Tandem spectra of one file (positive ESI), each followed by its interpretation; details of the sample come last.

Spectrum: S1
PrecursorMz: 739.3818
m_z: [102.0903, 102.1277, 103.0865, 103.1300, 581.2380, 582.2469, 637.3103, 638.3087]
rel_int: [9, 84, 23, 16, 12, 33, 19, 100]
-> By mass alone: 103.0865 C4H11N2O+, 102.1277 C6H16N+. No formula scored well. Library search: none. Elutes at 2.6 min.

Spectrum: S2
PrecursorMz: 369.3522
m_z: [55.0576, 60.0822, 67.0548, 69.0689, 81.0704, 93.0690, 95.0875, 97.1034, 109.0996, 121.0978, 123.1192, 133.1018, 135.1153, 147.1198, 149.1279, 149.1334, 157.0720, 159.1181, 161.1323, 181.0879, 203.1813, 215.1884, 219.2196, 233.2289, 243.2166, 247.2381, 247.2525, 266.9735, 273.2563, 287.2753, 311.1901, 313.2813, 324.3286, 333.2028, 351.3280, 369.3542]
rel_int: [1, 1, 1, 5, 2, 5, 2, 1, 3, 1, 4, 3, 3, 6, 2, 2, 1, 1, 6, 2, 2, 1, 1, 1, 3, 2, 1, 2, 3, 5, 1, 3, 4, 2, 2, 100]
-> Losses from the precursor: CH3NO to 324.3286. By mass alone: 161.1323 C12H17+, 149.1279 C6H17N2O2+, 133.1018 C10H13+, 93.0690 C7H9+, 81.0704 C6H9+, 69.0689 C5H9+, 67.0548 C5H7+. No formula scored well. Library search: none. Elutes at 3.0 min.

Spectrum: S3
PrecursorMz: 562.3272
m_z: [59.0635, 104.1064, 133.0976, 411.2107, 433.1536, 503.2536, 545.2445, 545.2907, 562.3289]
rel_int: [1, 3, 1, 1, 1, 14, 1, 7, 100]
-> Losses from the precursor: C3H9N to 503.2536. By mass alone: 104.1064 C5H14NO+. Often a marker: 104.1064 (choline); isomers are possible. No formula scored well. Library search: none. Elutes at 2.5 min.

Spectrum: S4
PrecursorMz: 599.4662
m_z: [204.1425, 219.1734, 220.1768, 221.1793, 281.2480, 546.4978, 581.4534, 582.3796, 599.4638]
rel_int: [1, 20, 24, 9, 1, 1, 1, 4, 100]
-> Ion formula probably C36H64NaO5+. Another ion of the same compound would help confirm this. Elutes at 3.2 min.

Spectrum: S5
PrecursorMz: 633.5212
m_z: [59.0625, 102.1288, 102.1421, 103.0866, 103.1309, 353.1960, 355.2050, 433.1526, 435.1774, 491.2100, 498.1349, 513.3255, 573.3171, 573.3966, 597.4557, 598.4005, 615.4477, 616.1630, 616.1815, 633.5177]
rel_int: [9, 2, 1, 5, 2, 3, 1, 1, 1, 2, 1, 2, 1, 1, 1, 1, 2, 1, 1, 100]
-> Composition C38H69N2O5+; not identified further. Another ion of the same compound would help confirm this. Elutes at 2.9 min.

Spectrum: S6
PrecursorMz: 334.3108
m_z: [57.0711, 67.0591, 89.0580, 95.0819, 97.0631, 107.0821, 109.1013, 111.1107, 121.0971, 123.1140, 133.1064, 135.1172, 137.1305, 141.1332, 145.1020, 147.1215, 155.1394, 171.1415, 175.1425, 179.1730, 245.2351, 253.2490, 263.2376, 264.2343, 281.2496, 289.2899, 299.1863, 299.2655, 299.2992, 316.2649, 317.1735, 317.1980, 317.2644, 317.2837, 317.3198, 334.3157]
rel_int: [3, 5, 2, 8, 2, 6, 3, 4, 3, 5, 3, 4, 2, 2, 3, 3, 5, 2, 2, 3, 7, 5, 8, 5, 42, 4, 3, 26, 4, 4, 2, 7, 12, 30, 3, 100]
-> Losses from the precursor: NH3 to 317.2837. By mass alone: 135.1172 C10H15+, 109.1013 C8H13+. No formula scored well. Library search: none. Elutes at 3.2 min.

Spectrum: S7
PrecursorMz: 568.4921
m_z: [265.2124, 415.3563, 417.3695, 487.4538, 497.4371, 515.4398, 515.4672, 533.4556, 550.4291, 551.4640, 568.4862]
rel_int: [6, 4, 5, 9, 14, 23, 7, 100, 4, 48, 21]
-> Ion formula probably C34H66NO5+. Estimated probability 0.58. Elutes at 3.1 min.
Peak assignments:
- m/z 497.4371 C34H57O2+ (H9NO3 lost)
- m/z 515.4672 C31H63O5+ (C3H3N lost)
- m/z 533.4556 C34H61O4+ (H2O + NH3 lost)
- m/z 551.4640 C34H63O5+ (NH3 lost)
- m/z 568.4862 C34H66NO5+ (precursor)

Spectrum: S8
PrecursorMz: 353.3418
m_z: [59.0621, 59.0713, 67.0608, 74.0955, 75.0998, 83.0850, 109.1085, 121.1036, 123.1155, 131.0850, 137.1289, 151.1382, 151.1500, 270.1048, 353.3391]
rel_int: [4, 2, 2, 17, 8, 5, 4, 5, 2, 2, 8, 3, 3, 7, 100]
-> By mass alone: 131.0850 C10H11+, 83.0850 C6H11+, 74.0955 C4H12N+. No formula scored well. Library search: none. Elutes at 2.7 min.

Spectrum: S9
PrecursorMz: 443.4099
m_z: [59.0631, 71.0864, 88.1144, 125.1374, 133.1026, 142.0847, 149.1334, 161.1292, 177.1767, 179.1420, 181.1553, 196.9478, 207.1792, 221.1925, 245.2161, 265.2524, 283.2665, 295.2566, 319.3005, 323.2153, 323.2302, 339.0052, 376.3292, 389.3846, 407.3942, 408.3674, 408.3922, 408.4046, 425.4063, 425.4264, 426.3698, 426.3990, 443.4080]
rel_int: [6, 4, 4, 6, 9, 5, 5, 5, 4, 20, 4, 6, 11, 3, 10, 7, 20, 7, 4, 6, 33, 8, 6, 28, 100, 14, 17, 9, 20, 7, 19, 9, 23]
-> Ion formula probably C27H55O4+. A better scan would help confirm this. Elutes at 2.9 min.

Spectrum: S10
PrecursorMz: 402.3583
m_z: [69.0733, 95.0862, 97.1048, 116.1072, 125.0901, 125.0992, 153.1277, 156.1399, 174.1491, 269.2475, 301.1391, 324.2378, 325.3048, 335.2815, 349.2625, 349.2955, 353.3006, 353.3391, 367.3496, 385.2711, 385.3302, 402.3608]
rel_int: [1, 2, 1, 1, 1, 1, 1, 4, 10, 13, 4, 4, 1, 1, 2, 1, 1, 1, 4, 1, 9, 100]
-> Losses from the precursor: NH3 to 385.3302. Tentative formulas, best first: C23H48NO4+ (52% of fragment height). Under C23H48NO4+: fragment formulas: 385.3302 C23H45O4+, 269.2475 C17H33O2+, 174.1491 C9H20NO2+, 153.1277 C10H17O+, 95.0862 C7H11+. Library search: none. Elutes at 3.1 min.

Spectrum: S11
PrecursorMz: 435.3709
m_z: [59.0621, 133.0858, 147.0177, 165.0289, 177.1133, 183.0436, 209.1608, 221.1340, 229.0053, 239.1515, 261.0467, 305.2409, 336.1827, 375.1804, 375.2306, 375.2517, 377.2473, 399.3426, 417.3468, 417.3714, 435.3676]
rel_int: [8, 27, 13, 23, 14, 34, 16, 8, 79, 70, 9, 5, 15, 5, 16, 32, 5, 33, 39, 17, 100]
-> Ion formula probably C24H51O6+. Another ion of the same compound would help confirm this. Elutes at 2.6 min.

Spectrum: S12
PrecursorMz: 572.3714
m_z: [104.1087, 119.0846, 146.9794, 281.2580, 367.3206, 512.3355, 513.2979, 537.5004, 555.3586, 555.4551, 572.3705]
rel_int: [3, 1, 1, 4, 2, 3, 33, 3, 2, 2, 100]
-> Composition C28H56NNaO7P+; not identified further. Another ion of the same compound would help confirm this. Elutes at 2.5 min.

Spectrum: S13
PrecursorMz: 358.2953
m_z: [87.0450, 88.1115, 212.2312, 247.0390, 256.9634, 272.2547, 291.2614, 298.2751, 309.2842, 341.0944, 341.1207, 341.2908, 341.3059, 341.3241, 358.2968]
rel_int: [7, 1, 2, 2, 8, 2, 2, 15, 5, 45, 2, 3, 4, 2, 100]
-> Ion formula probably C20H40NO4+. Elutes at 2.9 min.

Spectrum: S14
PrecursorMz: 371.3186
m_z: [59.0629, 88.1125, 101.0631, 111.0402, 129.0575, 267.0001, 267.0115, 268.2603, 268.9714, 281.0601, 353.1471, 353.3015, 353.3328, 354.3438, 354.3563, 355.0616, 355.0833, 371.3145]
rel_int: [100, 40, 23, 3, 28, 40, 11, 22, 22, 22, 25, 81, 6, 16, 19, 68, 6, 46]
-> Composition C22H43O4+; not identified further. A better scan would help confirm this. Elutes at 2.9 min.

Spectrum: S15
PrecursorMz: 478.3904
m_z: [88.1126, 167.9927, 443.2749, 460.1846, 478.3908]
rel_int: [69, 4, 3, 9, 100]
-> Ion formula probably C29H52NO4+. A better scan would help confirm this. Estimated probability 0.70. Elutes at 3.1 min.
Peak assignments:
- m/z 88.1126 C5H14N+
- m/z 478.3908 C29H52NO4+ (precursor)

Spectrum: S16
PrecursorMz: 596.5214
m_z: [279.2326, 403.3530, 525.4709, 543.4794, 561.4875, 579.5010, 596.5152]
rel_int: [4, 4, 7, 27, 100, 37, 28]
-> Ion formula probably C36H70NO5+. Estimated probability 0.76. Elutes at 3.0 min.
Peak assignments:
- m/z 279.2326 C18H31O2+
- m/z 543.4794 C36H63O3+ (2 H2O + NH3 lost)
- m/z 561.4875 C36H65O4+ (H2O + NH3 lost)
- m/z 579.5010 C36H67O5+ (NH3 lost)

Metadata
Source: Homo sapiens
This injection: method: reversed-phase LC-MS positive mode QTOF; material: plasma; clinical group: diabetic; neuropathy: present
Dataset: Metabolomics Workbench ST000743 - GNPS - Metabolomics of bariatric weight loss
Tags: Metabolomics Workbench, ST000743, MS analysis
Accession: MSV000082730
